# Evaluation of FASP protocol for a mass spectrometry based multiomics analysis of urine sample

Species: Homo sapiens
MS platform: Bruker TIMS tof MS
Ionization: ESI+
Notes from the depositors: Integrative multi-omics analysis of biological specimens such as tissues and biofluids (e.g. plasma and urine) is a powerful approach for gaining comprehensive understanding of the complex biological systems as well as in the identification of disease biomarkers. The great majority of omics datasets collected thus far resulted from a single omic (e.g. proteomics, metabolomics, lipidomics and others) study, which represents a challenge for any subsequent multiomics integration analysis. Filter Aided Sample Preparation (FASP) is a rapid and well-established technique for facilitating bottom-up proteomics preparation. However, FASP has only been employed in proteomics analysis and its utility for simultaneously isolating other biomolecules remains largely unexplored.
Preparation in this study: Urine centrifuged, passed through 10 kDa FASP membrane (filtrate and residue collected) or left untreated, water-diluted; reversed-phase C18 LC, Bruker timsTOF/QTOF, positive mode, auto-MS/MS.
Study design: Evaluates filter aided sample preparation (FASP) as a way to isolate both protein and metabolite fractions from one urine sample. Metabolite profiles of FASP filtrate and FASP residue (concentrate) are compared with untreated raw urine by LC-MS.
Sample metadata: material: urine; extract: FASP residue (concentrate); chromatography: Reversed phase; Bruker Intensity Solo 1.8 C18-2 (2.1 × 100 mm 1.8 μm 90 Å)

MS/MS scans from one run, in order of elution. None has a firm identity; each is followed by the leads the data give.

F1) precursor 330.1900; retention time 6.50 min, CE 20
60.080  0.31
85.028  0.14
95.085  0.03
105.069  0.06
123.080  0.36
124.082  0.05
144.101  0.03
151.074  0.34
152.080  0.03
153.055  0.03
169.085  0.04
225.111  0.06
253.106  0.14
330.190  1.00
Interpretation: C16H28NO6+; most likely C16H27NO6 as [M+H]+. No structure assigned. Likely class: Fatty Acyls.
Peak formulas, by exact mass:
  60.080 C3H10N+
  85.028 C4H5O2+
  95.085 C7H11+
  105.069 C8H9+
  123.080 C8H11O+
  144.101 C7H14NO2+
  151.074 C9H11O2+
  153.055 C8H9O3+
  169.085 C9H13O3+
  225.111 C12H17O4+
  253.106 C13H17O5+
  330.190 C16H28NO6+ precursor

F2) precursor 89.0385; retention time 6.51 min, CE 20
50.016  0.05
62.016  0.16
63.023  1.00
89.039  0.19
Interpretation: Best ion formula, uncertain: C7H5+.
Peak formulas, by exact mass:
  63.023 C5H3+
  89.039 C7H5+ precursor

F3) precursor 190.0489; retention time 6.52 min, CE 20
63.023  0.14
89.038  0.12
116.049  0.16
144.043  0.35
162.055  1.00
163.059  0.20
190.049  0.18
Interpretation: Likely Kynurenic acid, O=C(O)c1cc(=O)c2ccccc2[nH]1 (C10H7NO3, [M+H]+). Likely class: Quinolines and derivatives.
Peak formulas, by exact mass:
  63.023 C5H3+
  89.038 C7H5+
  116.049 C8H6N+
  144.043 C9H6NO+
  162.055 C9H8NO2+
  190.049 C10H8NO3+ precursor
Structure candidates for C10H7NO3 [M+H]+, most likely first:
  Kynurenic acid, O=C(O)c1cc(=O)c2ccccc2[nH]1, p=76%
  8-hydroxy-2-quinolinecarboxylic acid, O=C(O)c1ccc2cccc(O)c2n1, p=5%
  other, p=19%

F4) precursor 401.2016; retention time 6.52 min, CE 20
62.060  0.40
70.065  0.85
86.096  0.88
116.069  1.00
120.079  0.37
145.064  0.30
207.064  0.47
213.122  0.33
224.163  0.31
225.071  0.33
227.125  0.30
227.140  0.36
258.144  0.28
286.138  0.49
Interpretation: Best ion formula, uncertain: C17H29N4O7+. This spectrum alone may not be enough to confirm it.
Peak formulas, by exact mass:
  62.060 C2H8NO+
  70.065 C4H8N+
  86.096 C5H12N+
  116.069 C5H10NO2+
  145.064 C10H9O+
  207.064 C11H11O4+
  213.122 C10H17N2O3+
  224.163 C13H22NO2+
  225.071 C6H13N2O7+
  227.125 C10H17N3O3+•
  227.140 C14H17N3+•
  258.144 C11H20N3O4+
  286.138 C12H20N3O5+

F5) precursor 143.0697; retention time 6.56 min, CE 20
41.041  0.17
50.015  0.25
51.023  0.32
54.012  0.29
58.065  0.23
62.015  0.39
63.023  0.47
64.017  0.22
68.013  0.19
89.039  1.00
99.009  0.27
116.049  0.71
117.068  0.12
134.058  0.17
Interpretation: C7H11O3+; most likely C7H10O3 as [M+H]+. No structure assigned.
Peak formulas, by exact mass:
  50.015 C4H2+•
  51.023 C4H3+
  63.023 C5H3+
  89.039 C7H5+

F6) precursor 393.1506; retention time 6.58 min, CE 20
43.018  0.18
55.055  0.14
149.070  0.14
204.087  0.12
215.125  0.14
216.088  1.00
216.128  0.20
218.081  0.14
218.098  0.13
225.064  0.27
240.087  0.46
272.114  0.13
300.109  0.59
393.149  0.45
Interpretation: Low-mass fragments fit 43.018 C2H3O+. No formula scored well. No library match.

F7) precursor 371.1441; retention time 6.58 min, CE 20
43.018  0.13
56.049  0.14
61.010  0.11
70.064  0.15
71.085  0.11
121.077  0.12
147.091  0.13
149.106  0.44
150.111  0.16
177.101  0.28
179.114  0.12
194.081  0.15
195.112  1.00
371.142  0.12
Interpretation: Precursor loses C6H8O6 to 195.112. Low-mass fragments fit 147.091 C9H11N2+, 71.085 C5H11+, 70.064 C4H8N+, 56.049 C3H6N+, 43.018 C2H3O+. No formula scored well. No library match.

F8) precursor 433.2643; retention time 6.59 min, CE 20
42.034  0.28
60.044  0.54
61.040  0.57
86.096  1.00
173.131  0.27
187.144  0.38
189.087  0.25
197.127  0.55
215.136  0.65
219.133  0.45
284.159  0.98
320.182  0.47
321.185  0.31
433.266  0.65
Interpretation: Best ion formula, uncertain: C19H37N4O7+. This scan alone may not settle the call.
Peak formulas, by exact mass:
  42.034 C2H4N+
  60.044 C2H6NO+
  86.096 C5H12N+
  173.131 C13H17+
  187.144 C9H19N2O2+
  189.087 C7H13N2O4+
  197.127 C10H17N2O2+
  219.133 C9H19N2O4+
  284.159 C13H22N3O4+
  433.266 C19H37N4O7+ precursor

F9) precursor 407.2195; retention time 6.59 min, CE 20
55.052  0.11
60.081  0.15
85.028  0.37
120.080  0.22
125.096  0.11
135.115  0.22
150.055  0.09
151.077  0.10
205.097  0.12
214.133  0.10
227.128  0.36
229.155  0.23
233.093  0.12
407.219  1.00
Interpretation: Low-mass fragments fit 125.096 C8H13O+, 120.080 C8H10N+, 85.028 C4H5O2+, 60.081 C3H10N+. Possible markers: 120.080 (phenylalanine immonium), 85.028 (the acylcarnitine marker). No formula scored well. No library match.

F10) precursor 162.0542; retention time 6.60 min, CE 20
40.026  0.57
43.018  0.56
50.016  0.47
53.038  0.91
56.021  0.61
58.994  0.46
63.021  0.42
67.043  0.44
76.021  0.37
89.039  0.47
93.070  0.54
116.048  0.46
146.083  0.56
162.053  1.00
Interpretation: Composition C9H8NO2+; not identified further. Possibly formed in the source.

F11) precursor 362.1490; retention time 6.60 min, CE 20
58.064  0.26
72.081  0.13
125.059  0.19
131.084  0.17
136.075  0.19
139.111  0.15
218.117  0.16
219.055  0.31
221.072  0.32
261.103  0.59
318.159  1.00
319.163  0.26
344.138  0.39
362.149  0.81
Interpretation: Likely Levofloxacin, CC1COc2c(N3CCN(C)CC3)c(F)cc3c(=O)c(C(=O)O)cn1c23 (C18H20FN3O4, [M+H]+). Likely class: Quinolines and derivatives.
Peak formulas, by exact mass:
  58.064 C3H8N+
  72.081 C4H10N+
  131.084 C10H11+
  136.075 C8H10NO+
  139.111 C9H15O+
  219.055 C11H8FN2O2+
  261.103 C14H14FN2O2+
  318.159 C17H21FN3O2+
  344.138 C18H19FN3O3+
  362.149 C18H21FN3O4+ precursor
Structure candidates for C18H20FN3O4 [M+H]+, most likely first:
  Levofloxacin, CC1COc2c(N3CCN(C)CC3)c(F)cc3c(=O)c(C(=O)O)cn1c23, p=78%
  CC1COc2c(N3CCN(C)CC3)c(F)cc3cc(C(=O)O)c(=O)n1c23, p=4%
  COc1c(N2CCNCC2)c(F)cc2c(=O)c(C(=O)O)cn(C3CC3)c12, p=4%
  CC1COc2c(N3CCN(C)CC3)c(F)cn3c(=O)c(C(=O)O)cc1c23, p=3%
  other, p=11%

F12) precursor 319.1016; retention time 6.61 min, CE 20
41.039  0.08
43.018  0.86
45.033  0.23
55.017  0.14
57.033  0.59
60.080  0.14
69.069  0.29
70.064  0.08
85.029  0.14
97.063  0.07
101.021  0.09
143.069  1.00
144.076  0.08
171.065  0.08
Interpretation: Low-mass fragments fit 171.065 C8H11O4+, 144.076 C5H10N3O2+, 85.029 C4H5O2+, 70.064 C4H8N+, 60.080 C3H10N+, 57.033 C3H5O+, 55.017 C3H3O+, 45.033 C2H5O+, 43.018 C2H3O+. No formula scored well. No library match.

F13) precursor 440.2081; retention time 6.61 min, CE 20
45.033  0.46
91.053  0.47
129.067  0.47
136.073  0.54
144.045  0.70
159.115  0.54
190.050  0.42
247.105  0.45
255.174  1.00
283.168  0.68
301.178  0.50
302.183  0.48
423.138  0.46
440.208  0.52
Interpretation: Low-mass fragments fit 45.033 C2H5O+. No formula scored well. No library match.

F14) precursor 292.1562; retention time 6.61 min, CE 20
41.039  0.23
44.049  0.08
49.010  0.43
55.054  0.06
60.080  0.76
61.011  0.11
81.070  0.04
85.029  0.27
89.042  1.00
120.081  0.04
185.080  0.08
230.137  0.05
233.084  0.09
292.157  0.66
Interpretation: C13H26NO4S+; most likely C13H26NO4S as [M]+. No structure assigned. Likely class: Fatty Acyls.
Peak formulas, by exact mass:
  41.039 C3H5+
  44.049 C2H6N+
  49.010 CH5S+
  55.054 C4H7+
  60.080 C3H10N+
  81.070 C6H9+
  85.029 C4H5O2+
  89.042 C4H9S+
  120.081 C8H10N+
  185.080 C9H13O4+
  233.084 C10H17O4S+
  292.157 C13H26NO4S+ precursor

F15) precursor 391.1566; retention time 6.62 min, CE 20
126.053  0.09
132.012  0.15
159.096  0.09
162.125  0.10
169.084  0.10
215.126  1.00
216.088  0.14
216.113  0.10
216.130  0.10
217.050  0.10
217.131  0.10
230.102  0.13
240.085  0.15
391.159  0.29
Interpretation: Precursor loses C6H8O6 to 215.126. No formula scored well. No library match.

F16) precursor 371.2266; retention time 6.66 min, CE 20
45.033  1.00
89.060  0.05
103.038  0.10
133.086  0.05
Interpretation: C16H35O9+; most likely C16H34O9 as [M+H]+. No structure assigned. Likely class: Organooxygen compounds.
Peak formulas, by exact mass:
  45.033 C2H5O+
  89.060 C4H9O2+
  103.038 C4H7O3+
  133.086 C6H13O3+
Structure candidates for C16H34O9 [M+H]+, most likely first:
  Octaethylene glycol, OCCOCCOCCOCCOCCOCCOCCOCCO, p=17%
  other, p=83%

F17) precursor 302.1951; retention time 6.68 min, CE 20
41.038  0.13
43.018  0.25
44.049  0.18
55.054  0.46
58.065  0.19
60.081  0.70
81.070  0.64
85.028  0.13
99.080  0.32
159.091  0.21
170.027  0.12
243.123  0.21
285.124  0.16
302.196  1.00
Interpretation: C15H28NO5+; most likely C15H27NO5 as [M+H]+. No structure assigned.
Peak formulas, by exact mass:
  41.038 C3H5+
  43.018 C2H3O+
  44.049 C2H6N+
  55.054 C4H7+
  58.065 C3H8N+
  60.081 C3H10N+
  81.070 C6H9+
  85.028 C4H5O2+
  99.080 C6H11O+
  243.123 C12H19O5+
  302.196 C15H28NO5+ precursor

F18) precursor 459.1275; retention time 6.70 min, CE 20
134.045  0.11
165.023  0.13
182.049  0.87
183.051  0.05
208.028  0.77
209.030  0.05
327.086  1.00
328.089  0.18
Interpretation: Likely CSc1nc(NC(=O)NC(C(=O)O)C(C)O)c2ncn(C3OC(CO)C(O)C3O)c2n1 (C16H22N6O8S, [M+H]+). Likely class: Purine nucleosides.
Peak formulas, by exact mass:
  134.045 C5H4N5+
  165.023 C6H5N4S+
  182.049 C6H8N5S+
  208.028 C7H6N5OS+
  327.086 C11H15N6O4S+ from *n1cnc2c(NC(=O)NC(C(=O)O)C(C)O)nc(SC)nc21
Structure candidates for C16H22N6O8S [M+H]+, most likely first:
  CSc1nc(NC(=O)NC(C(=O)O)C(C)O)c2ncn(C3OC(CO)C(O)C3O)c2n1, p=72%
  other, p=28%

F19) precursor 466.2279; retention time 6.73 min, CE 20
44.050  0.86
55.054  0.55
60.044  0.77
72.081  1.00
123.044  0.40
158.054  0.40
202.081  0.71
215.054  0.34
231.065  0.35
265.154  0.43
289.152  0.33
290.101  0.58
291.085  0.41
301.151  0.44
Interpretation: Low-mass fragments fit 123.044 C7H7O2+, 72.081 C4H10N+, 60.044 C2H6NO+, 55.054 C4H7+, 44.050 C2H6N+. No formula scored well. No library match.

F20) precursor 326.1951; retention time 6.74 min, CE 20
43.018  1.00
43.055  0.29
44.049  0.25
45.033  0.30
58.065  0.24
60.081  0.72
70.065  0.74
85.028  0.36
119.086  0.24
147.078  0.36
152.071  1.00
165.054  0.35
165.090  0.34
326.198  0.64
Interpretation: Low-mass fragments fit 85.028 C4H5O2+, 70.065 C4H8N+, 60.081 C3H10N+, 58.065 C3H8N+, 45.033 C2H5O+, 44.049 C2H6N+, 43.018 C2H3O+. Possible markers: 85.028 (the acylcarnitine marker), 70.065 (proline immonium). No formula scored well. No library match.

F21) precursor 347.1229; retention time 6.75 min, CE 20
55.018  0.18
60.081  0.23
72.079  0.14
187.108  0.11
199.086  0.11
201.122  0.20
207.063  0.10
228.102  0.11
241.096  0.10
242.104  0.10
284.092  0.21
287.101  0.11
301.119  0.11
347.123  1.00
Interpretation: Precursor loses C2H4O2 to 287.101. Low-mass fragments fit 55.018 C3H3O+. No formula scored well. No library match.

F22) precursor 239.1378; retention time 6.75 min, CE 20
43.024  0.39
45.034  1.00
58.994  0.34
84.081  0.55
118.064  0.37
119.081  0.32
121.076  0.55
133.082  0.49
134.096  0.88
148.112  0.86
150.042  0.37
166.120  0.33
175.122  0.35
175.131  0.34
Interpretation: Best ion formula, uncertain: C12H19N2O3+.
Peak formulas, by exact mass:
  45.034 C2H5O+
  84.081 C5H10N+
  118.064 C8H8N+
  119.081 C4H11N2O2+
  121.076 C7H9N2+
  134.096 C9H12N+
  148.112 C10H14N+
  150.042 C7H6N2O2+•
  175.122 C11H15N2+

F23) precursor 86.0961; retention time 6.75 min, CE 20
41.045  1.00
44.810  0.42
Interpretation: Composition C5H12N+; not identified further. This scan alone may not settle the call. Some main peaks are unassigned, so the spectrum may be mixed.

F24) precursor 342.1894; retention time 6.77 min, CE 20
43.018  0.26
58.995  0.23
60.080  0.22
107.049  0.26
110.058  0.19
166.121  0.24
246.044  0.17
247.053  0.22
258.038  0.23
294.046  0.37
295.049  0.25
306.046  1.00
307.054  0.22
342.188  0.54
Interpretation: Low-mass fragments fit 107.049 C7H7O+, 60.080 C3H10N+, 43.018 C2H3O+. No formula scored well. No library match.

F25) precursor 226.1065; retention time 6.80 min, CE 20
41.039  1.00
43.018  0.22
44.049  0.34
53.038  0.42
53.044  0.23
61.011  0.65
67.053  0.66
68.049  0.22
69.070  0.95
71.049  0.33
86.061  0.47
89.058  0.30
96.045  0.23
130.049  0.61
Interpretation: C11H16NO4+; most likely C11H15NO4 as [M+H]+. No structure assigned.
Peak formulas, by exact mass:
  41.039 C3H5+
  43.018 C2H3O+
  44.049 C2H6N+
  53.038 C4H5+
  67.053 C5H7+
  68.049 C4H6N+
  69.070 C5H9+
  71.049 C4H7O+
  86.061 C4H8NO+
  96.045 C5H6NO+
  130.049 C5H8NO3+
Structure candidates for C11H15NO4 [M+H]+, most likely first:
  CC(C)(C)C1OC(=O)C2(C=O)CCC(=O)N12, p=26%
  CC=CC=CC(=O)N1CC(O)CC1C(=O)O, p=6%
  other, p=68%

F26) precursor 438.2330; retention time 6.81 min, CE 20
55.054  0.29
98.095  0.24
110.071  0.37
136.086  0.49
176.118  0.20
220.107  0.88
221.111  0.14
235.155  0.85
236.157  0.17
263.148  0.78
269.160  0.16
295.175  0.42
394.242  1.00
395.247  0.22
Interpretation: Precursor loses CO2 to 394.242, C8H13NO5 to 235.155. Low-mass fragments fit 136.086 C7H10N3+, 110.071 C5H8N3+, 55.054 C4H7+. Possible markers: 110.071 (histidine immonium). Candidate ion formulas, none certain: C20H32N5O6+ 0.29. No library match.

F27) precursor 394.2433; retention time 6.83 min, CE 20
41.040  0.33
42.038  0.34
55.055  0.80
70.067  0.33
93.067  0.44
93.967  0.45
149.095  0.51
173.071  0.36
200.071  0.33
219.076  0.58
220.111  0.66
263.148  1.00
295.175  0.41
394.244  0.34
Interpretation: No formula scored well. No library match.

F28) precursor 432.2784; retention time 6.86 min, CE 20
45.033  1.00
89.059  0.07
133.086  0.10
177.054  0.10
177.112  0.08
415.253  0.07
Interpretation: [M+NH4]+ of C18H38O10; best candidate, uncertain: Nonaethylene glycol, OCCOCCOCCOCCOCCOCCOCCOCCOCCO. Likely class: Organooxygen compounds.
Peak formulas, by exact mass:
  45.033 C2H5O+
  89.059 C4H9O2+
  133.086 C6H13O3+
  177.054 C10H9O3+
  177.112 C8H17O4+
  415.253 C18H39O10+
Structure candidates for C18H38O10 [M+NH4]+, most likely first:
  Nonaethylene glycol, OCCOCCOCCOCCOCCOCCOCCOCCOCCO, p=69%
  other, p=31%

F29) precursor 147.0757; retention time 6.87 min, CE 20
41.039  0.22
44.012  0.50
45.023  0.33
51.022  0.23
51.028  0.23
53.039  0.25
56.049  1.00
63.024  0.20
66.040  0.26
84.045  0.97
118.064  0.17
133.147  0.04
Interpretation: C5H11N2O3+; most likely C5H10N2O3 as [M+H]+. No structure assigned. Likely class: Carboxylic acids and derivatives.
Peak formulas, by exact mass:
  41.039 C3H5+
  44.012 CH2NO+
  51.022 C4H3+
  53.039 C4H5+
  56.049 C3H6N+
  84.045 C4H6NO+
Structure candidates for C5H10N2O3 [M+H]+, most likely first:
  Glutamine, NC(=O)CCC(N)C(=O)O, p=17%
  other, p=83%
